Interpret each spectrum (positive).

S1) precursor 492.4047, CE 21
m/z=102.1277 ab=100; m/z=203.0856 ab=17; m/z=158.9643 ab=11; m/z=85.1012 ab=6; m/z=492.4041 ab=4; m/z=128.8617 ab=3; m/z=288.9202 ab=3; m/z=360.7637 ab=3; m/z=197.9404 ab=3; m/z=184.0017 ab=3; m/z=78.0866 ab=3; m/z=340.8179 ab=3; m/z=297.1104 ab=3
Tentatively CCCCCCNC(=O)CCC(C)C1CCC2C3C(O)CC4CC(O)CCC4(C)C3CC(O)C12C or a related isomer (C30H53NO4, [M+H]+). This scan alone may not settle the call. (p = 0.67). It comes off at 1694 s.
Structure candidates for C30H53NO4 [M+H]+, most likely first: CCCCCCNC(=O)CCC(C)C1CCC2C3C(O)CC4CC(O)CCC4(C)C3CC(O)C12C, p=0.36; CCCCCCNC(=O)CCC(C)C1CCC2C3C(O)C(O)C4CC(O)CCC4(C)C3CCC12C (in silico), p=0.05; something else, p=0.59
Assigned peaks: 492.4041 C30H54NO4+ (precursor); 102.1277 C6H16N+; 85.1012 C6H13+

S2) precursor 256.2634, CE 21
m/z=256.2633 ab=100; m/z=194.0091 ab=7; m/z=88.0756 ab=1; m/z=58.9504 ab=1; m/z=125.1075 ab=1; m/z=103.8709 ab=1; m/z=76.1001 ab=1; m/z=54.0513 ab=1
Best ion formula, uncertain: C16H34NO+. May be an in-source fragment. It comes off at 1694 s.

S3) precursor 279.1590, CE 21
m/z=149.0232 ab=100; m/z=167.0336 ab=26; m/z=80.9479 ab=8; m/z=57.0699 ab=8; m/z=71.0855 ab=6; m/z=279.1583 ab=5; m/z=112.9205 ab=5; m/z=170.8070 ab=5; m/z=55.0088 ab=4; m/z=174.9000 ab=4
Tentatively MEHP, CCCCC(CC)COC(=O)c1ccccc1C(=O)O (C16H22O4, [M+H]+). Class: Benzene and substituted derivatives. (p = 0.66). It comes off at 1694 s.
Structure candidates for C16H22O4 [M+H]+, most likely first: MEHP, CCCCC(CC)COC(=O)c1ccccc1C(=O)O, p=0.66; Octyl hydrogen phthalate, CCCCCCCCOC(=O)c1ccccc1C(=O)O, p=0.04; something else, p=0.30
Assigned peaks: 279.1583 C16H23O4+ (precursor); 167.0336 C8H7O4+; 149.0232 C8H5O3+; 71.0855 C5H11+; 57.0699 C4H9+

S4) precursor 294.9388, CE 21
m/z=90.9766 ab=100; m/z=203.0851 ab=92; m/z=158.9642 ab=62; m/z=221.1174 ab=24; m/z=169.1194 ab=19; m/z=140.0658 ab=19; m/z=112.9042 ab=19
Probably not a sample metabolite as such: salt cluster ion, C4O4F6Na3+. (p = 0.96). It comes off at 1694 s.

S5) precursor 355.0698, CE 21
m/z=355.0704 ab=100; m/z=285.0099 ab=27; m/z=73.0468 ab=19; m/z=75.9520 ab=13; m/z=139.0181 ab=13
Reads as siloxane background ion. This scan alone may not settle the call. (p = 0.93). It comes off at 1694 s.

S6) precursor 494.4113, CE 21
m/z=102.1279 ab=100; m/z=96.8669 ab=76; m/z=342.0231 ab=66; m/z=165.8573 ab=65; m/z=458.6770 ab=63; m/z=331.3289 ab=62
Best ion formula, uncertain: C30H54NO4+. What was isolated is the M+2 isotope of that ion. It comes off at 1694 s.

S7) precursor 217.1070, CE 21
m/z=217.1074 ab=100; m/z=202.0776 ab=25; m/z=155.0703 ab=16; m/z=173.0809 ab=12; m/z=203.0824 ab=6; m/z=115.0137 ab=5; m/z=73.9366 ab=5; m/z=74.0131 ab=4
Best ion formula, uncertain: C10H17O5+. This scan alone may not settle the call. It comes off at 1695 s.

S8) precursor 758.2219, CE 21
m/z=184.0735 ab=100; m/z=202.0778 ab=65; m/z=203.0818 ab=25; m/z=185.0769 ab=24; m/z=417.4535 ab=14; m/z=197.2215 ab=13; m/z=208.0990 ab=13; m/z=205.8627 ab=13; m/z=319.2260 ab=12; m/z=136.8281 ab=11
Reads as siloxane background ion. This scan alone may not settle the call. (p = 0.93). It comes off at 1695 s.

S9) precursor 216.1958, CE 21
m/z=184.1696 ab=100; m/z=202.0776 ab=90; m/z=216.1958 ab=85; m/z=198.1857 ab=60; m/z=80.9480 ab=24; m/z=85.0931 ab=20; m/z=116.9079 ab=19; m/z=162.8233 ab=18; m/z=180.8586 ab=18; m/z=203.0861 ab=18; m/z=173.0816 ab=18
Composition C12H26NO2+; not identified further. It comes off at 1695 s.

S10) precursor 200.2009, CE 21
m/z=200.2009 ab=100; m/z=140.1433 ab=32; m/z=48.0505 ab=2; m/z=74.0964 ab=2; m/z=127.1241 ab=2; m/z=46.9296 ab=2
Likely formula C12H25NO ([M+H]+, ion C12H26NO+). (p = 0.78). It comes off at 1696 s.
Assigned peaks: 200.2009 C12H26NO+ (precursor); 140.1433 C9H18N+; 74.0964 C4H12N+

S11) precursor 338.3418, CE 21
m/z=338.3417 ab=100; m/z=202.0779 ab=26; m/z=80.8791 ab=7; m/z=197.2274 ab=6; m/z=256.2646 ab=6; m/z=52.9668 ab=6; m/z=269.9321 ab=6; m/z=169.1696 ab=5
Best ion formula, uncertain: C22H44NO+. This scan alone may not settle the call. It comes off at 1696 s.

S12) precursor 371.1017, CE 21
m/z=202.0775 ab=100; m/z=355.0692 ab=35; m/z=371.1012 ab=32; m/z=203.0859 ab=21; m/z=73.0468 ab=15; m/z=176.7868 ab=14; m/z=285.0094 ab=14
Reads as siloxane background ion. (p = 0.95). It comes off at 1696 s.

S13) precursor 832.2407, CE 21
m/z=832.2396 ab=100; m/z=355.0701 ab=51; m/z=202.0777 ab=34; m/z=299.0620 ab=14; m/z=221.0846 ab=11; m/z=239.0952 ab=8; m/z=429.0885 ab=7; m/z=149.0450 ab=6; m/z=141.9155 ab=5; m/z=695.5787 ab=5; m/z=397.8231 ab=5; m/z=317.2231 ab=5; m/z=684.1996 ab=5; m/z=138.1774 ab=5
Reads as siloxane background ion. This scan alone may not settle the call. (p = 0.93). It comes off at 1697 s.

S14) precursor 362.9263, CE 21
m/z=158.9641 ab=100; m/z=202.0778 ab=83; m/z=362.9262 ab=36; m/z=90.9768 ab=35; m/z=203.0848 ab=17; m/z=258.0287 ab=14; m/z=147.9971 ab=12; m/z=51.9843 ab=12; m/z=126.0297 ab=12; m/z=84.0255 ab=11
Probably not a sample metabolite as such: salt cluster ion, C5H5O10Na6+. (p = 0.86). It comes off at 1697 s.

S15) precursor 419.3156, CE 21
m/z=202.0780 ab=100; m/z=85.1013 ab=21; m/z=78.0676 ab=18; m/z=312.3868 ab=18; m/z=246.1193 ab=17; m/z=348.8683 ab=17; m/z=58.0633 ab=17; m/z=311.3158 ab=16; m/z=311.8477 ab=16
Likely formula C26H42O4 ([M+H]+, ion C26H43O4+). It comes off at 1697 s.

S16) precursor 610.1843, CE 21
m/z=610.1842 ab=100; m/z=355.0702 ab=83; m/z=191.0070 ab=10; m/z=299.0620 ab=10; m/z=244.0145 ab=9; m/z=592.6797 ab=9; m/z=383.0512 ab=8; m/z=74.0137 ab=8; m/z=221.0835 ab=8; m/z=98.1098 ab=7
Reads as siloxane background ion. This scan alone may not settle the call. (p = 0.93). It comes off at 1698 s.

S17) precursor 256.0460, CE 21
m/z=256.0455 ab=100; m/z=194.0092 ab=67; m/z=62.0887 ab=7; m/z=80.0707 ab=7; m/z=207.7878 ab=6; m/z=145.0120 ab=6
Ranked ion formulas (unconfirmed): C7H11FNO8+ (44% of fragment height). If right, neutral C7H10FNO8, [M+H]+. The spectrum may be mixed. It comes off at 1698 s.

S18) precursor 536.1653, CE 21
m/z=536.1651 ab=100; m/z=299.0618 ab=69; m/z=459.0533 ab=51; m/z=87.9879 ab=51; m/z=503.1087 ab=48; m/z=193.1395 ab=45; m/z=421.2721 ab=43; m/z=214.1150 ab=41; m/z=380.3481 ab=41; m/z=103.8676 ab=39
Reads as siloxane background ion. This scan alone may not settle the call. (p = 0.93). It comes off at 1698 s.

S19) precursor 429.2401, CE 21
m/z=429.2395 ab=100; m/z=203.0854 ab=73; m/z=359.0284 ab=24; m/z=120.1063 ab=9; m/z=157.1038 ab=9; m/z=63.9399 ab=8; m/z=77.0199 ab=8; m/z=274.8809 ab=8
Reads as siloxane background ion. This scan alone may not settle the call. (p = 0.93). It comes off at 1699 s.

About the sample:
Organism: Homo sapiens; human cytomegalovirus
MS platform: Thermo Orbitrap Exploris 240
Study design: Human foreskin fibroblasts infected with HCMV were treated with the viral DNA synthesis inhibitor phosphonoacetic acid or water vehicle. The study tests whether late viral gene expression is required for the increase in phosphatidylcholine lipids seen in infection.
Treatment: HCMV infection with vehicle (water)
Material: cultured primary fibroblast cells
Strain: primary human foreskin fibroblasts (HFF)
Method: positive mode, reversed phase C18
Time: 72 hours post infection
Study: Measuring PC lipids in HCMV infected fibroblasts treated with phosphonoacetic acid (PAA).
